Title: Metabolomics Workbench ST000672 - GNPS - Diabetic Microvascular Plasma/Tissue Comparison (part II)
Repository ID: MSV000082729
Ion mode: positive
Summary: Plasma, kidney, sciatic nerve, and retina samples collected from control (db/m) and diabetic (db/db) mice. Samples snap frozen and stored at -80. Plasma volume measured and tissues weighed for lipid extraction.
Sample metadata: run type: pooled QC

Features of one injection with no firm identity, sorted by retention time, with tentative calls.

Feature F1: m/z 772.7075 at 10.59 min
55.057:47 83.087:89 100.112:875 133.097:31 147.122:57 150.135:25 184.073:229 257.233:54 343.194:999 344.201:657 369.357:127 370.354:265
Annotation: Low-mass fragments fit 100.112 C6H14N+, 83.087 C6H11+.

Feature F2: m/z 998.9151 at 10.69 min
88.113:116 100.114:7 350.347:12 653.575:8[C40H77O6+] 998.911:999[precursor]
Annotation: Tentative composition C64H120NO6+. A better scan would help confirm this. (p = 0.81)

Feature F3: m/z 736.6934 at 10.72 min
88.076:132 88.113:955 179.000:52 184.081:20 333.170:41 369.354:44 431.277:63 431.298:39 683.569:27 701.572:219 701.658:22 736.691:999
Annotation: Low-mass fragments fit 88.113 C5H14N+, 88.076 C4H10NO+. Tentative formulas, best first: C45H90N3O4+ (62% of fragment height).

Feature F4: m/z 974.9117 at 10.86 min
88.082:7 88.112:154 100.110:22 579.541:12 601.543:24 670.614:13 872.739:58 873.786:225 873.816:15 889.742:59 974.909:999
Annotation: Tentative composition C62H120NO6+. A better scan would help confirm this.

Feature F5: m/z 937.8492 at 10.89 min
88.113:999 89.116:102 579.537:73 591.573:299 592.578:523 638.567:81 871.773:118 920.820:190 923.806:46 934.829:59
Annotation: Tentative composition C61H110NO5+. What was isolated is the M+1 isotope of that ion. (p = 0.59)

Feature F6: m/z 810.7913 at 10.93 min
184.073:189 369.352:70[C27H45+] 370.355:99 509.500:32 537.527:999[C35H69O3+] 551.507:124 565.560:138[C37H73O3+] 750.586:398 793.770:104[C51H101O5+] 810.789:295[precursor]
Annotation: Tentative composition C51H104NO5+.

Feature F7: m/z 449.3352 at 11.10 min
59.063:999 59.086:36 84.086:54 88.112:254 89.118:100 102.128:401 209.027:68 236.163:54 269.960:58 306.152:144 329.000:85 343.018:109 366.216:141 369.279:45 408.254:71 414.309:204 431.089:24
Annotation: Low-mass fragments fit 102.128 C6H16N+, 88.112 C5H14N+.

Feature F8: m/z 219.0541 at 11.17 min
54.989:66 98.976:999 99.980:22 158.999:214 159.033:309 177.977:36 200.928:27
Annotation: Likely metal adduct ion. (p = 0.60)

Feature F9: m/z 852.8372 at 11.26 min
537.485:93 537.505:39 537.537:100 551.520:31 551.543:143[C36H71O3+] 565.498:20 565.560:484[C37H73O3+] 578.521:41 579.572:999[C38H75O3+] 593.588:658[C39H77O3+] 607.570:24 607.618:87 817.666:73 835.808:235
Annotation: Tentative composition C54H110NO5+. (p = 0.58)

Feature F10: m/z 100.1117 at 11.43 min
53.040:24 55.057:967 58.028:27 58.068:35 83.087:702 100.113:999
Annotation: Tentative composition C6H14N+. A better scan would help confirm this.

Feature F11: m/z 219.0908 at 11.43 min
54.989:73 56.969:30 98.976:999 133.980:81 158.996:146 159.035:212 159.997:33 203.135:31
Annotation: Likely metal adduct ion. (p = 0.71)

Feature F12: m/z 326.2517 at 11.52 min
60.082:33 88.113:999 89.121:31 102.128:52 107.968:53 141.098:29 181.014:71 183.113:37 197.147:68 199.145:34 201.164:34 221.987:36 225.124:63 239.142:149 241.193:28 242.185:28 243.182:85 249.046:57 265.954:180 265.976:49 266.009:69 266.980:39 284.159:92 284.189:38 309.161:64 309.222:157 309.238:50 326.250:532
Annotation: Low-mass fragments fit 102.128 C6H16N+, 88.113 C5H14N+.

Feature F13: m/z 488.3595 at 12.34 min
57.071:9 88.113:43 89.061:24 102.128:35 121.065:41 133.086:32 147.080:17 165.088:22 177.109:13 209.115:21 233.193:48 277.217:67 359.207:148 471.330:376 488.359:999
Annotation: Composition C26H50NO7+; not identified further.

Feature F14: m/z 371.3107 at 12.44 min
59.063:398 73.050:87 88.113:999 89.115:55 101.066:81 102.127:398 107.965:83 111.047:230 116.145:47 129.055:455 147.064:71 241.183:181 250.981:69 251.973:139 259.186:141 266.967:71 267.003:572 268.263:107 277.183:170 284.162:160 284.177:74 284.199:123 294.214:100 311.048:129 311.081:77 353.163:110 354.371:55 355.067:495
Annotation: Low-mass fragments fit 102.127 C6H16N+, 88.113 C5H14N+.

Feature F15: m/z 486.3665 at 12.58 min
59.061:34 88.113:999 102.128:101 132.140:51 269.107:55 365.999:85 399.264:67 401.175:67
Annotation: Low-mass fragments fit 102.128 C6H16N+, 88.113 C5H14N+.

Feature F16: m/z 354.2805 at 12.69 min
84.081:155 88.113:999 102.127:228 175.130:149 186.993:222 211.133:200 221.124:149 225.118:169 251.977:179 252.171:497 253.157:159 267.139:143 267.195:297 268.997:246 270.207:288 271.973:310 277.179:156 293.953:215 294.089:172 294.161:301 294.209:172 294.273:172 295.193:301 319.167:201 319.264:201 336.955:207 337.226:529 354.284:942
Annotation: Low-mass fragments fit 88.113 C5H14N+, 84.081 C5H10N+.

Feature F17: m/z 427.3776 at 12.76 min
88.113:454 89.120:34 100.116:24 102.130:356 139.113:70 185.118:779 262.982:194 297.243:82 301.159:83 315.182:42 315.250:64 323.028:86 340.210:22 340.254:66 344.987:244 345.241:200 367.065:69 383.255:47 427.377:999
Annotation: Low-mass fragments fit 139.113 C9H15O+, 88.113 C5H14N+.

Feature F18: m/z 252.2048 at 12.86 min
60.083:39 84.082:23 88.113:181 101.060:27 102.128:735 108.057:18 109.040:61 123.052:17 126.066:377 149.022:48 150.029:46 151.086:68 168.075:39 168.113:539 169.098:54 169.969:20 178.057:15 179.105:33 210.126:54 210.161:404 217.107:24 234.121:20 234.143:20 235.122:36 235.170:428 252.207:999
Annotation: Low-mass fragments fit 102.128 C6H16N+, 88.113 C5H14N+.

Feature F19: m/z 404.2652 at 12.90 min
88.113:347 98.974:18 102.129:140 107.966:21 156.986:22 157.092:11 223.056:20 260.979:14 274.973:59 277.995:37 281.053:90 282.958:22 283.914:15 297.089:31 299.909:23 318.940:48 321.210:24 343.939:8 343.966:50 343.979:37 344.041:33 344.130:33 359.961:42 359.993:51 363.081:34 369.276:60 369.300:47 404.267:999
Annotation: Low-mass fragments fit 102.129 C6H16N+, 88.113 C5H14N+.
